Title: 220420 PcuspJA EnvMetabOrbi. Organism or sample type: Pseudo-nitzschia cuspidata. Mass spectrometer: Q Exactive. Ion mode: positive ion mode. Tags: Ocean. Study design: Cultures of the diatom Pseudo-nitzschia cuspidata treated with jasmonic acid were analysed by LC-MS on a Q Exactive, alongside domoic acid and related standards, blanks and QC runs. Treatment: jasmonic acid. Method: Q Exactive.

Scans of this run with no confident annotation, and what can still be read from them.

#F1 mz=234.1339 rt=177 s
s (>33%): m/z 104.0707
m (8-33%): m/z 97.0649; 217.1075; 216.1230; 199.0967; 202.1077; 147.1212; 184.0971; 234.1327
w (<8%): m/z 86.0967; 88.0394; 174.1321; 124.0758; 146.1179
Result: Precursor loses NH3 to 217.1075, H2O to 216.1230, CH4O to 202.1077, H2O + NH3 to 199.0967. [M+H]+ of C10H19NO5; a weak lead is Methyl pantothenate, COC(=O)CCNC(=O)C(O)C(C)(C)CO or something close to it. Class: Carboxylic acids and derivatives. Estimated probability 0.51.
Candidates for C10H19NO5 [M+H]+, with the chance of each: Methyl pantothenate, COC(=O)CCNC(=O)C(O)C(C)(C)CO 43%; not listed 57%

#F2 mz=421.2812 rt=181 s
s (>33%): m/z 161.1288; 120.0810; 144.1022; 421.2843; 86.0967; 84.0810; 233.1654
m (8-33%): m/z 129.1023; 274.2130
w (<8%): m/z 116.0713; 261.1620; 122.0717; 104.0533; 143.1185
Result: Low-mass fragments fit 161.1288 C7H17N2O2+, 144.1022 C7H14NO2+, 120.0810 C8H10N+. Ranked ion formulas (unconfirmed): C22H37N4O4+ (87% of fragment height). If right, neutral C22H36N4O4, [M+H]+. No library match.

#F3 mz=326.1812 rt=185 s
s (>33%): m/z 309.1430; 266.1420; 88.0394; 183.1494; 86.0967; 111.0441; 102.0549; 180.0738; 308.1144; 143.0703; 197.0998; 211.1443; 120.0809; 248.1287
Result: Low-mass fragments fit 111.0441 C6H7O2+, 88.0394 C3H6NO2+, 86.0967 C5H12N+. No confident formula. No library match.

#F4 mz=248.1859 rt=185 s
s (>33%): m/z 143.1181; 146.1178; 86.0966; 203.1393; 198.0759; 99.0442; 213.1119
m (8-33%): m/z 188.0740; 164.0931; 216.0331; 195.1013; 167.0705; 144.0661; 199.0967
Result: Best ion formula, uncertain: C12H26NO4+.

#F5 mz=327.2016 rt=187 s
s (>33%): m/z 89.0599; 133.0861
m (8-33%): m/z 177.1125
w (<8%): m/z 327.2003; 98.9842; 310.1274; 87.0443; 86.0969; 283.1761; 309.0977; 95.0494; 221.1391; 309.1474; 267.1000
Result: [M+H]+ of C14H30O8; a weak lead is heptaethylene glycol, OCCOCCOCCOCCOCCOCCOCCO or something close to it. Estimated probability 0.68.
Candidates for C14H30O8 [M+H]+, with the chance of each: heptaethylene glycol, OCCOCCOCCOCCOCCOCCOCCO 13%; not listed 87%

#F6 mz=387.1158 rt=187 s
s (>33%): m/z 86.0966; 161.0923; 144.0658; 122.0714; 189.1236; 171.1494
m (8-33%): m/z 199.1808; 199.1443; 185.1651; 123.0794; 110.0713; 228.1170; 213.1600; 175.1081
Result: Low-mass fragments fit 161.0923 C6H13N2O3+, 144.0658 C6H10NO3+, 86.0966 C5H12N+. Ranked ion formulas (unconfirmed): C15H23N4O4S2+ (100% of fragment height). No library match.

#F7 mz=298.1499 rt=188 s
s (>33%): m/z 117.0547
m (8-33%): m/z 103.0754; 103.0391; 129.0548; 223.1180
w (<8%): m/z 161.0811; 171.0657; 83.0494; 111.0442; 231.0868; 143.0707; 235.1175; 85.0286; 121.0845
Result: Tentatively COC(=O)COCCOCCOCCOCC(=O)O (C11H20O8, [M+NH4]+). Class: Carboxylic acids and derivatives. Estimated probability 0.55.
Candidates for C11H20O8 [M+NH4]+, with the chance of each: COC(=O)COCCOCCOCCOCC(=O)O 55%; not listed 45%

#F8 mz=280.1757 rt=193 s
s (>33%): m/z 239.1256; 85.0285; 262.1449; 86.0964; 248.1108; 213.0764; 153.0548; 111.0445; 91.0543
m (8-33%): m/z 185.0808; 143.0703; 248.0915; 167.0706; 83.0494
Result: Low-mass fragments fit 86.0964 C5H12N+. No confident formula. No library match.

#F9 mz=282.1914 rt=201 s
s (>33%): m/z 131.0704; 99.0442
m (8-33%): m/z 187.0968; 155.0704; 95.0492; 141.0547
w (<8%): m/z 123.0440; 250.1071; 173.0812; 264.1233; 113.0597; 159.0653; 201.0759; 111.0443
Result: Best ion formula, uncertain: C12H28NO6+. Estimated probability 0.66.

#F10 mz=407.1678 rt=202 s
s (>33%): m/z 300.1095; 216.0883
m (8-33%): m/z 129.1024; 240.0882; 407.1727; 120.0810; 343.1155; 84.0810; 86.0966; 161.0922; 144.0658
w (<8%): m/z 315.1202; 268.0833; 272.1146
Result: Low-mass fragments fit 129.1024 C6H13N2O+, 120.0810 C8H10N+, 84.0810 C5H10N+. Ranked ion formulas (unconfirmed): C17H23N6O6+ (91% of fragment height). If right, neutral C17H22N6O6, [M+H]+. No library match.

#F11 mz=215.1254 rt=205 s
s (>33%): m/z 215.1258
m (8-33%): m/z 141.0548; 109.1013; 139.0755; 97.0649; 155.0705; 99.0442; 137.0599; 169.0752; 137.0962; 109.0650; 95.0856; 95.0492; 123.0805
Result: C9H20NaO4+; most likely C9H20O4 as [M+Na]+. No structure assigned. Another ion of the same compound would help confirm this. Estimated probability 0.92.

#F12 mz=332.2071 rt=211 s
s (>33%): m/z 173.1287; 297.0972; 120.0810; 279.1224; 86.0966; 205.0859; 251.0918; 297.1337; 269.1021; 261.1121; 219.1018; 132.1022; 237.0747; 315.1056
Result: Best ion formula, uncertain: C16H30NO6+. A better scan would help confirm this.

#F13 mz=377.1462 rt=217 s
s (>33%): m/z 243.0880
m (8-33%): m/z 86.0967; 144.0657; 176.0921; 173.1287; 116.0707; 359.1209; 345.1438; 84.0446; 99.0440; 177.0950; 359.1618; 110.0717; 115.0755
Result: Low-mass fragments fit 173.1287 C8H17N2O2+, 144.0657 C6H10NO3+, 86.0967 C5H12N+. Ranked ion formulas (unconfirmed): C17H21N4O6+ (77% of fragment height). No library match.

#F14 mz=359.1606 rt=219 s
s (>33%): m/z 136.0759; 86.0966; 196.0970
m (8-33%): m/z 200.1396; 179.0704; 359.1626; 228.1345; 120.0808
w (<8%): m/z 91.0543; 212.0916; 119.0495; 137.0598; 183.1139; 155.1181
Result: [M+H]+ of C19H22N2O5; a weak lead is COC(=O)C(Cc1ccc(O)cc1)NC(=O)C(N)Cc1ccc(O)cc1 or something close to it. Class: Carboxylic acids and derivatives. Estimated probability 0.54.
Candidates for C19H22N2O5 [M+H]+, with the chance of each: COC(=O)C(Cc1ccc(O)cc1)NC(=O)C(N)Cc1ccc(O)cc1 54%; not listed 46%

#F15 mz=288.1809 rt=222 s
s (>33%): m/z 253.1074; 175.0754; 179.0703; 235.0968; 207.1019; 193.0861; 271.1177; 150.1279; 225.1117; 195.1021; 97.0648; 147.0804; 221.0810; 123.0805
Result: Ion formula C14H26NO5+; adduct and structure open. A better scan would help confirm this. Estimated probability 0.95.
